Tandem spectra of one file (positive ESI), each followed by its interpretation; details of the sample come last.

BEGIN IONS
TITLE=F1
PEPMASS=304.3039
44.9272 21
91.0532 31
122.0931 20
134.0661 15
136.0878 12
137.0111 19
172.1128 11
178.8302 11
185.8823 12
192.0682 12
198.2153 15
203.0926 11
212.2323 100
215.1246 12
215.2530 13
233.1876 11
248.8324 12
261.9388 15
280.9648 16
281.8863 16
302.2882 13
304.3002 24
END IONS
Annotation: Ion formula probably C21H38N+. This scan alone may not settle the call. Much of the strong signal is not assigned to this ion. Observed at 5.4 min.

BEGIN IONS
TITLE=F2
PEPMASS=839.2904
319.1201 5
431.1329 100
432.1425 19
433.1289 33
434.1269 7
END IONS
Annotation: Tentatively amlodipine, CCOC(=O)C1=C(COCCN)NC(C)=C(C(=O)OC)C1c1ccccc1Cl (C20H25ClN2O5, [2M+Na]+). Another ion of the same compound would help confirm this. Observed at 4.2 min.

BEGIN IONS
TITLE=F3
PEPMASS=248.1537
55.0636 6
104.9847 7
109.0467 7
110.0373 6
121.0268 7
135.0315 100 C5H3N4O+
136.0285 8
137.0906 6
137.9659 8
151.9342 6
152.0582 74
153.0392 17
153.0820 7
154.0414 7
163.1160 7
164.1190 7
176.0679 10
178.0940 8
184.0529 9
192.1157 11
198.0056 8
204.1865 8
END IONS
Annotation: [M+H]+ of C12H17N5O; a weak lead is Nc1nc(OCC2CCCCC2)c2[nH]cnc2n1 or something close to it. This scan alone may not settle the call. Observed at 3.7 min.
Chance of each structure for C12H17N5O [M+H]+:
- Nc1nc(OCC2CCCCC2)c2[nH]cnc2n1, p=0.31
- not listed, p=0.69

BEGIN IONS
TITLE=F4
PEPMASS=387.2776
91.0372 27
121.0334 25
129.8823 21
145.0516 13 C7H5N4+
149.0434 25 C4H6N4NaO+
160.1202 22
164.9283 11
166.9228 16
178.1203 76
179.1279 25
179.9768 11
202.9597 14
205.1299 100 C10H18N2NaO+
206.1327 32
217.1117 20
235.0823 13
237.0057 16
250.9535 22
273.9142 21
284.2376 14
310.7638 17
315.8013 17
END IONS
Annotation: Ion formula probably C20H36N4NaO2+. This scan alone may not settle the call. Observed at 3.9 min.

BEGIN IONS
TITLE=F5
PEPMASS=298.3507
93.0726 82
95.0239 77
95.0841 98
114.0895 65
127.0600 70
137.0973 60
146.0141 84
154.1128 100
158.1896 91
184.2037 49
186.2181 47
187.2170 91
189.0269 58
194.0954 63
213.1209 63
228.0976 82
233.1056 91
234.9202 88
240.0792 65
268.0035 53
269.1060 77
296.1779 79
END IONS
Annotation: Ion formula probably C20H44N+. This scan alone may not settle the call. Much of the strong signal is not assigned to this ion. Observed at 5.7 min.

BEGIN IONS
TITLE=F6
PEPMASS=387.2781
49.9045 11
100.8996 9
124.1248 8
135.1191 8
139.1159 10
144.0511 7 C6H7N3Na+
149.0237 8
164.1596 9
178.1195 37 C9H17NNaO+
184.1525 11
196.1333 8 C11H18NO2+
205.1318 100
206.1326 15
216.9824 12
219.0925 7
220.1277 8
239.9344 9
249.0869 7
266.8352 9
282.0770 10
289.1674 7
306.8253 7
END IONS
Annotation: Ion formula C20H36N4NaO2+; adduct and structure open. This scan alone may not settle the call. Observed at 3.5 min.

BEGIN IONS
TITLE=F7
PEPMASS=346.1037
48.0410 28
96.0882 25
97.0977 31
98.1023 27
98.9973 30
100.9735 22
106.0517 31
112.1190 29
117.0551 26 C5H9O3+
123.9895 24
136.0090 32
142.9888 29
153.0055 28 C3H6ClN2O3+
169.0117 66
170.0200 32
174.9598 25 C6H4ClO2S+
177.0197 24
217.9687 44 C7H5ClNO3S+
230.1403 24 C11H21ClN3+
232.9777 29 C7H6ClN2O3S+
250.0075 100 C12H9ClNOS+
252.0082 43
END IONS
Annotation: Tentatively clopamide, CC1CCCC(C)N1NC(=O)c1ccc(Cl)c(S(N)(=O)=O)c1 (C14H20ClN3O3S, [M+H]+). Observed at 3.5 min.
Chance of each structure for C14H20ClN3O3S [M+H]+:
- clopamide, CC1CCCC(C)N1NC(=O)c1ccc(Cl)c(S(N)(=O)=O)c1, p=0.56
- not listed, p=0.44

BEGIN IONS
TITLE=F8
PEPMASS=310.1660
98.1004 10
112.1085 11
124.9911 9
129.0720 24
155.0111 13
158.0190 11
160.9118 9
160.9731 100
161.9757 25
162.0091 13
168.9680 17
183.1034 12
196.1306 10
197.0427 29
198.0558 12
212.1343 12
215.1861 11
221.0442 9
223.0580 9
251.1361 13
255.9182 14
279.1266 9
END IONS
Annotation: Ion formula probably C20H24NS+. This scan alone may not settle the call. Much of the strong signal is not assigned to this ion. Observed at 4.3 min.

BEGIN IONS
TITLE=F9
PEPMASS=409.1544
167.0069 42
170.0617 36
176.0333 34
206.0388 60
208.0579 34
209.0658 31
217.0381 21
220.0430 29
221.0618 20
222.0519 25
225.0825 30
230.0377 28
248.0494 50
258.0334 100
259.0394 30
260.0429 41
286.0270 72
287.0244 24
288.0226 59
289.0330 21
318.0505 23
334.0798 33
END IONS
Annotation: Ion formula probably C20H26ClN2O5+. This scan alone may not settle the call. Observed at 3.9 min.

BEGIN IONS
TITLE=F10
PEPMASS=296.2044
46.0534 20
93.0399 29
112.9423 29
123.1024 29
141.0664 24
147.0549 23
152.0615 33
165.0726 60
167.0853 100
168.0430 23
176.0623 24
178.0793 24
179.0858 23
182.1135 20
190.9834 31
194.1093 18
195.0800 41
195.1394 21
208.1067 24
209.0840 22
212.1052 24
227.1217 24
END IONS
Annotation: Ion formula probably C20H26NO+. This scan alone may not settle the call. Observed at 4.4 min.

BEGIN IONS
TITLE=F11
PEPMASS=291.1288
57.9098 12
102.0982 17
124.1225 12
127.9545 15
139.0525 10 C11H7+
140.1436 10
145.0537 13 C6H10ClN2+
155.0754 11
166.0802 15
166.9534 12
167.0717 100
168.0747 12
168.9420 13
176.0746 15
182.0142 10
201.0527 11
202.0430 42 C12H9ClN+
202.1068 12
203.0486 12
212.1081 15 C14H14NO+
227.1397 13 C16H19O+
248.0764 11
END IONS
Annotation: Tentatively carbinoxamine, CN(C)CCOC(c1ccc(Cl)cc1)c1ccccn1 (C16H19ClN2O, [M+H]+). Observed at 3.0 min.
Chance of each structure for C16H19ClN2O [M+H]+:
- carbinoxamine, CN(C)CCOC(c1ccc(Cl)cc1)c1ccccn1, p=0.56
- not listed, p=0.44

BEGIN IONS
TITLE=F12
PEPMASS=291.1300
56.0232 5
68.9179 5
80.0031 5
106.0639 10 C7H8N+
138.0545 5
138.8742 6
138.9962 5
148.9411 6
167.0728 100
168.0751 19
169.0766 6
179.0765 10
181.9928 6
197.0738 6 C11H14ClO+
202.0414 21 C12H9ClN+
204.0362 17
215.0955 13 C10H16ClN2O+
216.9970 5
224.0907 12
225.1044 15 C13H18ClO+
252.0889 10
254.1413 5
END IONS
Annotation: Tentatively carbinoxamine, CN(C)CCOC(c1ccc(Cl)cc1)c1ccccn1 (C16H19ClN2O, [M+H]+). Observed at 3.1 min.
Chance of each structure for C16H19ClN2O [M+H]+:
- carbinoxamine, CN(C)CCOC(c1ccc(Cl)cc1)c1ccccn1, p=0.56
- not listed, p=0.44

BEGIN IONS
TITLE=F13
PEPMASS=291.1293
95.0841 4 C7H11+
98.0628 6
106.0698 5
132.0641 6
139.0619 6 C4H12ClN2O+
140.1436 10
145.0465 5
145.0705 5
166.0688 5
167.0731 100
168.0776 18
171.0648 6
179.0751 5
182.0733 5 C10H13ClN+
185.1179 5
201.0414 4
202.0162 5
202.0415 19 C12H9ClN+
204.0382 5
227.1457 4
252.9528 4
254.0746 5
END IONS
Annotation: Tentatively carbinoxamine, CN(C)CCOC(c1ccc(Cl)cc1)c1ccccn1 (C16H19ClN2O, [M+H]+). This scan alone may not settle the call. Observed at 3.2 min.
Chance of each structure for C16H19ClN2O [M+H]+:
- carbinoxamine, CN(C)CCOC(c1ccc(Cl)cc1)c1ccccn1, p=0.69
- not listed, p=0.31

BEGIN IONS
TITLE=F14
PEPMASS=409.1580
137.0151 33 C8H6Cl+
165.0119 36
167.0080 34
167.0874 32
170.0603 58 C11H8NO+
196.0767 32 C13H10NO+
206.0361 100 C11H9ClNO+
207.0358 81
208.0591 78 C10H10NO4+
209.0655 38
220.0516 94 C12H11ClNO+
221.0570 35
232.0525 51 C13H11ClNO+
238.0649 35 C12H13ClNO2+
239.0629 43 C10H11N2O5+
260.0461 36 C14H11ClNO2+
261.0494 34
294.0868 60 C15H17ClNO3+
296.0928 36
331.0843 34 C17H16ClN2O3+
334.0857 62
336.0802 37
END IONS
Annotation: Tentatively amlodipine, CCOC(=O)C1=C(COCCN)NC(C)=C(C(=O)OC)C1c1ccccc1Cl (C20H25ClN2O5, [M+H]+). Observed at 4.0 min.
Chance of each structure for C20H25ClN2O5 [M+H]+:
- amlodipine, CCOC(=O)C1=C(COCCN)NC(C)=C(C(=O)OC)C1c1ccccc1Cl, p=0.56
- not listed, p=0.44

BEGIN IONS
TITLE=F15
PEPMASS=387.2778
69.0453 8 C3H5N2+
107.9707 8
109.1382 13
136.9695 11
137.1162 9
138.1202 11
142.9831 10
149.0166 13
152.0716 13 C8H10NO2+
152.9244 10
154.1600 13 C10H20N+
178.1201 52
181.1000 10
199.0825 9 C10H12N2NaO+
202.1043 9
205.0886 9
205.1312 100
261.9811 12
312.2673 9
332.1138 10
341.2324 8 C18H30N4NaO+
355.6690 12
END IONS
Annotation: Ion formula probably C20H36N4NaO2+. This scan alone may not settle the call. Observed at 3.8 min.

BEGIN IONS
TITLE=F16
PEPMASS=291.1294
89.8804 4
148.0727 4
166.0603 4
167.0728 100
168.0780 11
201.0273 5
201.0874 6
202.0412 41 C12H9ClN+
203.0509 5
204.0412 5
236.1258 6
END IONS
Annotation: Likely carbinoxamine, CN(C)CCOC(c1ccc(Cl)cc1)c1ccccn1 (C16H19ClN2O, [M+H]+). This scan alone may not settle the call. Observed at 3.3 min.
Chance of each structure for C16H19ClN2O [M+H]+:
- carbinoxamine, CN(C)CCOC(c1ccc(Cl)cc1)c1ccccn1, p=0.74
- not listed, p=0.26

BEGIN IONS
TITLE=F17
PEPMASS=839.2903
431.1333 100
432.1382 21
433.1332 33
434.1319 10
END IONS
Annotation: Tentatively amlodipine, CCOC(=O)C1=C(COCCN)NC(C)=C(C(=O)OC)C1c1ccccc1Cl (C20H25ClN2O5, [2M+Na]+). Another ion of the same compound would help confirm this. Observed at 4.2 min.

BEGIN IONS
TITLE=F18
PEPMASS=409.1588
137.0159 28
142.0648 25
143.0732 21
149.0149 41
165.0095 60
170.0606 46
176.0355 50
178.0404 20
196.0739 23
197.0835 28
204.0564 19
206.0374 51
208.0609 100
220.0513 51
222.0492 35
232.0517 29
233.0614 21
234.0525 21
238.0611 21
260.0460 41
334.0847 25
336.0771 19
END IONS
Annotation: Likely metal adduct ion. Observed at 4.1 min.

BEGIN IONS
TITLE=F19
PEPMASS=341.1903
103.0541 5 C8H7+
117.0727 12
120.0521 4
132.0853 5
134.0879 5
142.0634 7 C10H8N+
143.0735 18
144.0803 100 C10H10N+
145.0845 18
157.0922 5
158.0986 5
160.1073 5
163.0089 5
175.8116 4
180.0994 8 C10H14NO2+
194.1262 5
198.1115 24 C10H16NO3+
210.1133 5 C11H16NO3+
220.1070 5
226.8789 5
323.1647 4
341.1878 27 C20H25N2O3+ precursor
END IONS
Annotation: Tentatively Yohimbic Acid, O=C(O)C1C(O)CCC2CN3CCc4c([nH]c5ccccc45)C3CC21 (C20H24N2O3, [M+H]+). Observed at 3.1 min.
Chance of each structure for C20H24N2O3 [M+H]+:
- Yohimbic Acid, O=C(O)C1C(O)CCC2CN3CCc4c([nH]c5ccccc45)C3CC21, p=0.56
- not listed, p=0.44

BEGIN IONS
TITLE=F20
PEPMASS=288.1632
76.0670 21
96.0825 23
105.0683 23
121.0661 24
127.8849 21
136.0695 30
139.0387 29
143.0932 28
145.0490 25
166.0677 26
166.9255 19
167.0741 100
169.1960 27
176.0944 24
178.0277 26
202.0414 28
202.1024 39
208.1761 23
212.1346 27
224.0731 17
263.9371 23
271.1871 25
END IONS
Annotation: Ion formula probably C17H22NO3+. This scan alone may not settle the call. Much of the strong signal is not assigned to this ion. Observed at 3.0 min.

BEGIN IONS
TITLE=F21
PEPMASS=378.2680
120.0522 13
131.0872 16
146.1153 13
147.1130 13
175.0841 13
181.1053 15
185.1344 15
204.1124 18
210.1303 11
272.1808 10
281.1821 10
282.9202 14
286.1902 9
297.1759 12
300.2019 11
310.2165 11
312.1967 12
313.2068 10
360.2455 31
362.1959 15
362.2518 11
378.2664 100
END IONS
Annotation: Ion formula probably C22H36NO4+. This scan alone may not settle the call. Much of the strong signal is not assigned to this ion. Observed at 2.8 min.

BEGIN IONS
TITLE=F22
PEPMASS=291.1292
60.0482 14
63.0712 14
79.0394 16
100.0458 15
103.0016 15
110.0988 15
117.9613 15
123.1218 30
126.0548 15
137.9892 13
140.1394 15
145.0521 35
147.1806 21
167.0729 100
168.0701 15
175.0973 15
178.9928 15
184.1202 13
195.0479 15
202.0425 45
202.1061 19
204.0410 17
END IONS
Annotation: Tentatively carbinoxamine, CN(C)CCOC(c1ccc(Cl)cc1)c1ccccn1 (C16H19ClN2O, [M+H]+). Much of the strong signal is not assigned to this ion. Observed at 3.0 min.

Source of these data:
Mass spectrometer: maXis
Dose: 10 µM
Run type: standard
Extract: methanol
Data set: NIH Pharmacologically Active Library
